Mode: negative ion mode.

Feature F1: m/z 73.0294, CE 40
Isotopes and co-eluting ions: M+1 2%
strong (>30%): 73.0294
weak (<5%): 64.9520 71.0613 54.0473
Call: Ion formula C3H5O2-; adduct and structure open. Eluted at 1047 s.

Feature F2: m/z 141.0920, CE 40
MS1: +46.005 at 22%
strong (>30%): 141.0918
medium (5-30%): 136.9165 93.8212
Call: Ion formula C8H13O2-; adduct and structure open. Possibly formed in the source. Eluted at 1048 s.

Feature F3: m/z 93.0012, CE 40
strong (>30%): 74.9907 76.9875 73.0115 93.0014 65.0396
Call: Tentative composition C2H5O2S-. This ion alone may not settle the call. The spectrum may be mixed. Eluted at 1048 s.

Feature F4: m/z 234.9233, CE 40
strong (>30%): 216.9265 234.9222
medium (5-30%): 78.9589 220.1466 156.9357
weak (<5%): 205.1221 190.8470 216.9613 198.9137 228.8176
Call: Likely inorganic or metal-containing ion. The spectrum may be mixed. Eluted at 1048 s.

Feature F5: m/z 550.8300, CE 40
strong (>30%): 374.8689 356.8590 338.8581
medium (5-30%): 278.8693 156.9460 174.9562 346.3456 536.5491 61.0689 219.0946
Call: Likely inorganic or metal-containing ion. Eluted at 1049 s.

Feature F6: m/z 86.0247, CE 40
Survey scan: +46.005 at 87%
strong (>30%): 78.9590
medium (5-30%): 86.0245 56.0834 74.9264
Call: Tentative composition C3H4NO2-. Some main peaks are unassigned, so the spectrum may be mixed. Eluted at 1049 s.

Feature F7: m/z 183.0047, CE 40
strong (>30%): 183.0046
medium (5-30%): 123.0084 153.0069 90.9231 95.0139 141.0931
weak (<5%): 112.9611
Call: Ion formula C6H3N2O5-; adduct and structure open. The spectrum may be mixed. Eluted at 1050 s.

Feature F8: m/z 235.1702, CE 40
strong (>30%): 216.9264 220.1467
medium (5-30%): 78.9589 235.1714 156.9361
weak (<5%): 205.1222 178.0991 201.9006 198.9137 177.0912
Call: Ion C15H23O2-, likely [M-H]- of C15H24O2; structure open. Some main peaks are unassigned, so the spectrum may be mixed. The spectrum may be mixed. Eluted at 1051 s.

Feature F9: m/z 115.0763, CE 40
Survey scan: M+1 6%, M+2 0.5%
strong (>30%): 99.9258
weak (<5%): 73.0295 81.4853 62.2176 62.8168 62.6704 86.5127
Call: Tentative composition C6H11O2-. Some main peaks are unassigned, so the spectrum may be mixed. Eluted at 1051 s.

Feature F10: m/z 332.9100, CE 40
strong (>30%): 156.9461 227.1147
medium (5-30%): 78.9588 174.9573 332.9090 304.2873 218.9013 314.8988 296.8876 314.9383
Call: Likely inorganic or metal-containing ion. Eluted at 1051 s.

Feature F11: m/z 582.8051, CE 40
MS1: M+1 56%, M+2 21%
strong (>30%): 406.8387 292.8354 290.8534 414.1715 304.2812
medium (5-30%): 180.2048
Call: Likely inorganic or metal-containing ion. Eluted at 1051 s.

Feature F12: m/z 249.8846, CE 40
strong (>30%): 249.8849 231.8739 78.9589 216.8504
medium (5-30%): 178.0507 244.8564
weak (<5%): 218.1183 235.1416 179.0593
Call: Likely inorganic or metal-containing ion. Eluted at 1052 s.

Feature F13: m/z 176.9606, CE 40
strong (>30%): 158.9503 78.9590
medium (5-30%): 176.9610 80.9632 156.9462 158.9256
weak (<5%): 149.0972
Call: Likely inorganic or metal-containing ion. Eluted at 1052 s.

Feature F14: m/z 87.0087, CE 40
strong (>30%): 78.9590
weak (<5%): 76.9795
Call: Tentative composition C3H3O3-. Some main peaks are unassigned, so the spectrum may be mixed. The spectrum may be mixed. Eluted at 1053 s.

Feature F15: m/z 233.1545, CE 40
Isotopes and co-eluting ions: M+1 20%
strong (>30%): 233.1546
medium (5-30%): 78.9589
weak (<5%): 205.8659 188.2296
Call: Tentative composition C15H21O2-. Eluted at 1055 s.

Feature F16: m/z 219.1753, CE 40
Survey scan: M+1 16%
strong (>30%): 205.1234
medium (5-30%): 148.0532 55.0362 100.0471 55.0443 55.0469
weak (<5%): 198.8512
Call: Tentative composition C15H23O-. Some main peaks are unassigned, so the spectrum may be mixed. Eluted at 1058 s.

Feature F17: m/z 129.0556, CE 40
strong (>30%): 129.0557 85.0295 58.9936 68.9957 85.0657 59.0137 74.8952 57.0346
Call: Tentative composition C6H9O3-. The spectrum may be mixed. Eluted at 1058 s.
Peak formulas, by exact mass: 57.0346 C3H5O- (loss of C3H4O2); 59.0137 C2H3O2- (loss of C4H6O); 85.0295 C4H5O2- (loss of C2H4O); 85.0657 C5H9O- (loss of CO2); 129.0557 precursor

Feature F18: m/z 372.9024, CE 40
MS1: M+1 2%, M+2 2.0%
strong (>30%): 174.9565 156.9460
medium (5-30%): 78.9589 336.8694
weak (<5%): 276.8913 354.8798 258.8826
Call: Likely inorganic or metal-containing ion. Eluted at 1058 s.

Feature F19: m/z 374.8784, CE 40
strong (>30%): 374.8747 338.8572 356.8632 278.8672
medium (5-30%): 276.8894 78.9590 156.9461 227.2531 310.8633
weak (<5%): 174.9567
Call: Likely inorganic or metal-containing ion. Eluted at 1060 s.

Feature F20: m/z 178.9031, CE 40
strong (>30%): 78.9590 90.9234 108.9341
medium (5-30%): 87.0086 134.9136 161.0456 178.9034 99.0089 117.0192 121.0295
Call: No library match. Formula: undetermined. The spectrum may be mixed. Eluted at 1061 s.

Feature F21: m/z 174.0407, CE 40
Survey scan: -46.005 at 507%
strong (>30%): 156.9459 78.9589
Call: Tentative composition C6H8NO5-. Some main peaks are unassigned, so the spectrum may be mixed. Eluted at 1061 s.

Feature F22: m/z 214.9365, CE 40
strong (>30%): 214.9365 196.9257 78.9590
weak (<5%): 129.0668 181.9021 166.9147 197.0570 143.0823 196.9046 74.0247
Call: Likely inorganic or metal-containing ion. Eluted at 1062 s.

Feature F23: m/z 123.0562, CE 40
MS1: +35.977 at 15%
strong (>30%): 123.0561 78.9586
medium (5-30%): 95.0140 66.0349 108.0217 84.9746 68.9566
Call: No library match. Formula: undetermined. Eluted at 1063 s.

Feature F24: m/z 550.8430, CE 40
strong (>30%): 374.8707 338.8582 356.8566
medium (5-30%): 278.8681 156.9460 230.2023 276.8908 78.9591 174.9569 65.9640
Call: Likely inorganic or metal-containing ion. The spectrum may be mixed. Eluted at 1064 s.

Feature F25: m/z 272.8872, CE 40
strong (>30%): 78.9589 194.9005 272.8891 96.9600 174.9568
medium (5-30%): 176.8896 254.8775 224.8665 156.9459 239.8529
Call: Likely inorganic or metal-containing ion. Eluted at 1064 s.

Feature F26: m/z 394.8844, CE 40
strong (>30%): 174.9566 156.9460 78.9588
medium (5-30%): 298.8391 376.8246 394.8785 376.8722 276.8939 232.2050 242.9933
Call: Likely inorganic or metal-containing ion. Eluted at 1064 s.

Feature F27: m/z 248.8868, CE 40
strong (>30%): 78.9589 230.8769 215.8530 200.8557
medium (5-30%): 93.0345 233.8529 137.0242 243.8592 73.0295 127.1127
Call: Likely inorganic or metal-containing ion. Eluted at 1064 s.

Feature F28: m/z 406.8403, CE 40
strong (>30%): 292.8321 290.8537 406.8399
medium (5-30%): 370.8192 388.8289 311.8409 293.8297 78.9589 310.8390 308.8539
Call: Likely inorganic or metal-containing ion. Eluted at 1065 s.

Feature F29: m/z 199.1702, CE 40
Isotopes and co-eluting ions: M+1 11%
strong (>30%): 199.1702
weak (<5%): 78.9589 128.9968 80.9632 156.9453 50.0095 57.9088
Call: Ion formula C12H23O2-; adduct and structure open. Eluted at 1066 s.

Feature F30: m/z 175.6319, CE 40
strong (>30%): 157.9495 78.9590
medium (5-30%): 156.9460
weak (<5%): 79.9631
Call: Likely inorganic or metal-containing ion. The spectrum may be mixed. Eluted at 1068 s.

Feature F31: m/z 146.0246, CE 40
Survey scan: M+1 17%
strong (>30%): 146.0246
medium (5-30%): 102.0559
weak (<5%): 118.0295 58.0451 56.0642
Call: Ion C8H4NO2-, likely [M-H]- of C8H5NO2; structure open. Eluted at 1068 s.

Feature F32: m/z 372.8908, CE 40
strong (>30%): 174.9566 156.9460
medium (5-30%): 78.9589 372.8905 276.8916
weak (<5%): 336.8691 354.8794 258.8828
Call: Likely inorganic or metal-containing ion. The spectrum may be mixed. Eluted at 1068 s.

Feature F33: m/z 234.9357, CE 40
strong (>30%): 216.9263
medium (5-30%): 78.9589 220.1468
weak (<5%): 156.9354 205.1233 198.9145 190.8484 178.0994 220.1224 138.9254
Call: Likely inorganic or metal-containing ion. Eluted at 1069 s.

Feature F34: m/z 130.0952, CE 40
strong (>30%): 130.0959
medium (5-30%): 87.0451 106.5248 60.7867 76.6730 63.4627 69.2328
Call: Ion formula C7H13O2-; adduct and structure open. What was isolated is the M+1 isotope of that ion. Eluted at 1072 s.

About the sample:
Mass spectrometer: Thermo Q Exactive HF-X Orbitrap
Method: data-dependent MS/MS, negative mode
Run type: pooled QC
Sample: material: Brain; chromatography: HILIC; SeQuant ZIC- pHILIC (150 x 2.1mm,5um)
Project: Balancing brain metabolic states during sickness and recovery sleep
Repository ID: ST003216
